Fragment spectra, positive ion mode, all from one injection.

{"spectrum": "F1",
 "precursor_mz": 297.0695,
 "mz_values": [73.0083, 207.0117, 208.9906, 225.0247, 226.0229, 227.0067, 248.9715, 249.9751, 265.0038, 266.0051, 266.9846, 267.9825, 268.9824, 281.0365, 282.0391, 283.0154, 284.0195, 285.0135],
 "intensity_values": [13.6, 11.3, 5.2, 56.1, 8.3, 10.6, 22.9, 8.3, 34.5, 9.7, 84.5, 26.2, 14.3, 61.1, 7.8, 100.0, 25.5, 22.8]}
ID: Reads as metal adduct ion. RT 319 s.

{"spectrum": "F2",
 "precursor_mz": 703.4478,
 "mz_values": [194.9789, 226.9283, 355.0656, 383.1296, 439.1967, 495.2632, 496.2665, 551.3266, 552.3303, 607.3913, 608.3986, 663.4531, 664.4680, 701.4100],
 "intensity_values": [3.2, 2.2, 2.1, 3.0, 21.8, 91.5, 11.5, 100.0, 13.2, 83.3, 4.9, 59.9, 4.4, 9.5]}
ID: Tentative composition C42H65NaO5P+. RT 506 s.
Peak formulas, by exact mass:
495.2632 = C28H41NaO4P+
607.3913 = C38H56O4P+ (C4H9NaO lost)

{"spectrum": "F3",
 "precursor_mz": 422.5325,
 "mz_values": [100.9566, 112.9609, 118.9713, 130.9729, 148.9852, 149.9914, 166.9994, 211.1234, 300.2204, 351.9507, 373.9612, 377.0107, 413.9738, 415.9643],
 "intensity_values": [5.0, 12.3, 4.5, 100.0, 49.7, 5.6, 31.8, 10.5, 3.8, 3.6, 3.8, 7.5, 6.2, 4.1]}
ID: Reads as inorganic or metal-containing ion. RT 295 s.

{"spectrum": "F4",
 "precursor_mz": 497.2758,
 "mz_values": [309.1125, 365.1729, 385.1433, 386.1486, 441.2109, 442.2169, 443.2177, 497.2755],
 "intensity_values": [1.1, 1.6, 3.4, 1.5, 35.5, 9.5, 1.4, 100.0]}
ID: Tentative composition C26H34N8NaO+. A better scan would help confirm this. RT 340 s.
Peak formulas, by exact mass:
365.1729 = C22H22N4Na+
441.2109 = C22H26N8NaO+ (C4H8 lost)
497.2755 = C26H34N8NaO+ precursor

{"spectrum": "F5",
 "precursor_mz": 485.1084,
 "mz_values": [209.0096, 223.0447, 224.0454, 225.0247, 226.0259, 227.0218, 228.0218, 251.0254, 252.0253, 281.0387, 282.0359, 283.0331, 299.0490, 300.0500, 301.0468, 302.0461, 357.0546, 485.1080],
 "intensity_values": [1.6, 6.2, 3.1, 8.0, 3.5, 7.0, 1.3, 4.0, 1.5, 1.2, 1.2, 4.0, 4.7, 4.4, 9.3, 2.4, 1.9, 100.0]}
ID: Reads as siloxane background ion. A better scan would help confirm this. RT 346 s.

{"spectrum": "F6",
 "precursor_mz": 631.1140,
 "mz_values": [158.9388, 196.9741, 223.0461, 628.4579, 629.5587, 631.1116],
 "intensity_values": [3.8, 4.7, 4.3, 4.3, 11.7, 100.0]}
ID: Reads as inorganic or metal-containing ion. RT 492 s.

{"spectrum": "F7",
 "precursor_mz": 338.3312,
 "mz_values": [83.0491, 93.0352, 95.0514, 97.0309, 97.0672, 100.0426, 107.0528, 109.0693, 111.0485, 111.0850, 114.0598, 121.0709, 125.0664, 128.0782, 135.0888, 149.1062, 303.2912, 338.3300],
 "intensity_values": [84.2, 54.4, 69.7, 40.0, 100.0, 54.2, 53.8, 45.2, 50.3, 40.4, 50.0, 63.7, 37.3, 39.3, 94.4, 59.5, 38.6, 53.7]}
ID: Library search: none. Formula: undetermined. By mass alone: 83.0491 C5H7O+. RT 409 s.

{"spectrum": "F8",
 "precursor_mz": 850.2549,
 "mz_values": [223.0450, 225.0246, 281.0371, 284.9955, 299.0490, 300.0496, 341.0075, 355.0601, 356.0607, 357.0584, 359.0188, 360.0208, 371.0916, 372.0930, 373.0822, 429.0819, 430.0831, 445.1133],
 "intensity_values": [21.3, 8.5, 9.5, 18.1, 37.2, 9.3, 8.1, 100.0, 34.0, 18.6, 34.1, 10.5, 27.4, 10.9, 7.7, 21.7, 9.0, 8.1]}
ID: Tentative composition C42H44NO18+. Another ion of the same compound would help confirm this. RT 451 s.
Peak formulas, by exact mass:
223.0450 = C7H11O8+
225.0246 = C6H9O9+
284.9955 = C6H7NO12+•
371.0916 = C23H15O5+
429.0819 = C21H17O10+
445.1133 = C22H21O10+

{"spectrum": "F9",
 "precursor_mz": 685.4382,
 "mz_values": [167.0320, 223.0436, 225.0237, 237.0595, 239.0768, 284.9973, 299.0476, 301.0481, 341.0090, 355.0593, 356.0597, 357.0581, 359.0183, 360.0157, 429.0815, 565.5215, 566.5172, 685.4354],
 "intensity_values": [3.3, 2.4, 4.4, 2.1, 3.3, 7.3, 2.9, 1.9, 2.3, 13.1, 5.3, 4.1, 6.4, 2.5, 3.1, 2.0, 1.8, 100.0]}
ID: Tentative composition C42H63NaO4P+. Another ion of the same compound would help confirm this. RT 428 s.

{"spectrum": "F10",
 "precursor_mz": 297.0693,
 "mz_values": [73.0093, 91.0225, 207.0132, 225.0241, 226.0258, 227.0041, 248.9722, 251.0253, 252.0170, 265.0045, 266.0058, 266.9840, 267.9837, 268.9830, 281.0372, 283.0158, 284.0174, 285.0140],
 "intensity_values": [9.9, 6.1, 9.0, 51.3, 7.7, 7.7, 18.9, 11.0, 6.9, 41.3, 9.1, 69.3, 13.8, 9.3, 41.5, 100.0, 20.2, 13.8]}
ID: Reads as metal adduct ion. A better scan would help confirm this. RT 347 s.

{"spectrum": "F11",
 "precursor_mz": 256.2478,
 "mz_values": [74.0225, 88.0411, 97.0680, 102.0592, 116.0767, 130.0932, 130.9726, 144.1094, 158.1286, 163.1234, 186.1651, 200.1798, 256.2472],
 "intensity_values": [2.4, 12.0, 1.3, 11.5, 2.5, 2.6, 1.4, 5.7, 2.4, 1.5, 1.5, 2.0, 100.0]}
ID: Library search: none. Formula: undetermined. RT 355 s.

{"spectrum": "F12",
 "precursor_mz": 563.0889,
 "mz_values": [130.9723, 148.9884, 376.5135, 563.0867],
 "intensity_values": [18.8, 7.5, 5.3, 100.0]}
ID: Reads as inorganic or metal-containing ion. A better scan would help confirm this. RT 307 s.

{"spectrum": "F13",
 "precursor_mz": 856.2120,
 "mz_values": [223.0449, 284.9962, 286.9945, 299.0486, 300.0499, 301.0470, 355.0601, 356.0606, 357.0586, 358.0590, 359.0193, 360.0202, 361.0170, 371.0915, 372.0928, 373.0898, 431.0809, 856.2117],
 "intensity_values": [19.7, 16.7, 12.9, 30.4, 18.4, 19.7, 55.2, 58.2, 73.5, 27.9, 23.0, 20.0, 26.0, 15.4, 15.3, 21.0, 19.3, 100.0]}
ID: Tentative composition C42H40NaO18+. What was isolated is the M+1 isotope of that ion. RT 452 s.

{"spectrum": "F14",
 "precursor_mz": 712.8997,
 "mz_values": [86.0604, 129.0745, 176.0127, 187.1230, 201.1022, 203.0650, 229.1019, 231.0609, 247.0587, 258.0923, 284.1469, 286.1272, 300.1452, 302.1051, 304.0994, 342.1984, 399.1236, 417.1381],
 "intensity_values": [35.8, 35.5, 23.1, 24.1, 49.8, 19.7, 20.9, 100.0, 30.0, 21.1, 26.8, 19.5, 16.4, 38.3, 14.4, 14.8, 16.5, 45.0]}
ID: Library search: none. Formula: undetermined. By mass alone: 86.0604 C4H8NO+. RT 308 s.

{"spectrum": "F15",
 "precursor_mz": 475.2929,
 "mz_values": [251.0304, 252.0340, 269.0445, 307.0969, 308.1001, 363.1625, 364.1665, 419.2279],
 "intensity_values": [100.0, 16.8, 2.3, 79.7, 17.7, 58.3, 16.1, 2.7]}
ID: Tentative composition C26H35N8O+. Another ion of the same compound would help confirm this. Much of the strong signal is not assigned to this ion. RT 340 s.

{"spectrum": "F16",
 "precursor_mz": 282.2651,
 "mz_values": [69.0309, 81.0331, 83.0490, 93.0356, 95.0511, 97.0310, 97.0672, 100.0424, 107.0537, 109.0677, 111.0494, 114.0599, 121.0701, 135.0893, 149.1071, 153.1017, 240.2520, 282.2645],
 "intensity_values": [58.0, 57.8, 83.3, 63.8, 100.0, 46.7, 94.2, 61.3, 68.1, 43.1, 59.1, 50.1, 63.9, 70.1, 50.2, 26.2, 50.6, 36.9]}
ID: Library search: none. Formula: undetermined. By mass alone: 81.0331 C5H5O+. RT 359 s.

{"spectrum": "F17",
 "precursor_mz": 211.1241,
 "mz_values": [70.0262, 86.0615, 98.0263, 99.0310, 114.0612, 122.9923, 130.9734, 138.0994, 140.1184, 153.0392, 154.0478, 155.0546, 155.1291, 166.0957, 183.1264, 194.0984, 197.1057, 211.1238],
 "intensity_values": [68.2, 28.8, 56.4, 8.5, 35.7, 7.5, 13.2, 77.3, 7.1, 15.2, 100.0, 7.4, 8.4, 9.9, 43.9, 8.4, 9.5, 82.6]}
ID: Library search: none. Formula: undetermined. RT 262 s.

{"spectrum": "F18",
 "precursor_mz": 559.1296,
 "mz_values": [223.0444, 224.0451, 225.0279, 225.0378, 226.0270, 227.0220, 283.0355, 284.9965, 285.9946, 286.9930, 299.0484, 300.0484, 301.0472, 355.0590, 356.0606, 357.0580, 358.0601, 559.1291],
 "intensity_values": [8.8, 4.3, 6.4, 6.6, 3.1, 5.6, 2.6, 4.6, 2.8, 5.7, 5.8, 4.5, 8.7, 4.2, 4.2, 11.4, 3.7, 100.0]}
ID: Tentative composition C26H25ClN6NaO3S+. A better scan would help confirm this. RT 373 s.
Ranked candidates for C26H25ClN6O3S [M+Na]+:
0.08 N#CCCN(C1CCCC1)S(=O)(=O)c1ccc(Nc2ncc3c(n2)-c2ccc(Cl)cc2NC(=O)C3)cc1
0.03 [C-]#[N+]CCN(C1CCCC1)S(=O)(=O)c1ccc(Nc2ncc3c(n2)-c2ccc(Cl)cc2NC(=O)C3)cc1
0.89 none of these

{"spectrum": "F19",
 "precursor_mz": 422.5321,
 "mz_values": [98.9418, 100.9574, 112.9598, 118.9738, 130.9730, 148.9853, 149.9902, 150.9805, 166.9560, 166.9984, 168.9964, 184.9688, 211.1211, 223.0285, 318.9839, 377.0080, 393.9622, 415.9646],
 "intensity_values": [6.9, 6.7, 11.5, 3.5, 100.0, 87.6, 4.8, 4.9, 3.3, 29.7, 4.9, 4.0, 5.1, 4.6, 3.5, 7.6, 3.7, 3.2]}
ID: Reads as inorganic or metal-containing ion. RT 260 s.

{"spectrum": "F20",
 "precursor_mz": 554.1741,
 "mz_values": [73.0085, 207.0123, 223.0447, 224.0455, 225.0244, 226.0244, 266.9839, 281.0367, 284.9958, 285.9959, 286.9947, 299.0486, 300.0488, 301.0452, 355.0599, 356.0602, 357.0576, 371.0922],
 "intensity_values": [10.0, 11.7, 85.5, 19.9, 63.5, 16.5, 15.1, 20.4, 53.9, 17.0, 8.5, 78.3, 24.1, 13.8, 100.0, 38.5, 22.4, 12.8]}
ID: Tentative composition C26H29ClN7O3S+. Another ion of the same compound would help confirm this. RT 370 s.
Peak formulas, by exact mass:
225.0244 = C10H10ClN2S+
300.0488 = C16H13ClN2S+•
301.0452 = C17H14ClOS+
371.0922 = C16H15N6O3S+

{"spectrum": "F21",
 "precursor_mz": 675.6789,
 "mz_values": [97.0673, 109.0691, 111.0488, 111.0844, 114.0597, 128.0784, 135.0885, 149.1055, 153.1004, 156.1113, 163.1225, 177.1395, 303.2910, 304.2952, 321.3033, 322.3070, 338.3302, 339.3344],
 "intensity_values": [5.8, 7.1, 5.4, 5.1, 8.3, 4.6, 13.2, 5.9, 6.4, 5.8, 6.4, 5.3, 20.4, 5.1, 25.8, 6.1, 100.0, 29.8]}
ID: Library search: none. Ranked ion formulas (unconfirmed): C44H87N2O2+ 0.12. By mass alone: 163.1225 C10H15N2+. RT 407 s.

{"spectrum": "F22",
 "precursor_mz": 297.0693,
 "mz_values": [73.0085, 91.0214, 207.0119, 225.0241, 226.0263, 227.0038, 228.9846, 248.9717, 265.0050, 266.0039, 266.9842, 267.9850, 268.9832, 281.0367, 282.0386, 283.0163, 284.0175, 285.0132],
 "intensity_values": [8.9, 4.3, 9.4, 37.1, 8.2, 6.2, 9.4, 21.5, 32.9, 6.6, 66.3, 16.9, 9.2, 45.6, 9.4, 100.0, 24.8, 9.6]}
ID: Reads as metal adduct ion. A better scan would help confirm this. RT 287 s.

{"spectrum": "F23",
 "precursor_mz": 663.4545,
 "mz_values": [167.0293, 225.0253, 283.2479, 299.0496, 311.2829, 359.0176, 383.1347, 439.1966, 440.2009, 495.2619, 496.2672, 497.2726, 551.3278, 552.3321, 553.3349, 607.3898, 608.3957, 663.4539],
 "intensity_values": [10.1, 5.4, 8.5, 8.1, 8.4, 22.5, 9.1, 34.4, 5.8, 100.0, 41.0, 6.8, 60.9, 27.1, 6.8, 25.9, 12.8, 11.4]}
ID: Ion formula C42H64O4P+; adduct and structure open. A better scan would help confirm this. RT 448 s.

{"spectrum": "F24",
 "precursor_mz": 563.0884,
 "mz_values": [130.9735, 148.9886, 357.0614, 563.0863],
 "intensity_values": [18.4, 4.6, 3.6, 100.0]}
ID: Reads as inorganic or metal-containing ion. A better scan would help confirm this. RT 309 s.

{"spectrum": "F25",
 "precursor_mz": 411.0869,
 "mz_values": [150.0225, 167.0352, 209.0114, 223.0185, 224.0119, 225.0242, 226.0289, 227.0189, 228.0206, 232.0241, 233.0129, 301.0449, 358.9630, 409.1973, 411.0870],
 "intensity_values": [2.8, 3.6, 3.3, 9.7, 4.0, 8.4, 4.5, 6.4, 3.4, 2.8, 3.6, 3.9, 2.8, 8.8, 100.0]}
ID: Reads as inorganic or metal-containing ion. A better scan would help confirm this. RT 319 s.

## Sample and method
Mass spectrometer: impact HD
Study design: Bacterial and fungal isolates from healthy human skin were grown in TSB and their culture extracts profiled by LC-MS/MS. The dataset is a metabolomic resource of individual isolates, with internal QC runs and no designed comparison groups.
Run details: run type: pooled QC
Study: Human Skin Microbiome Isolates
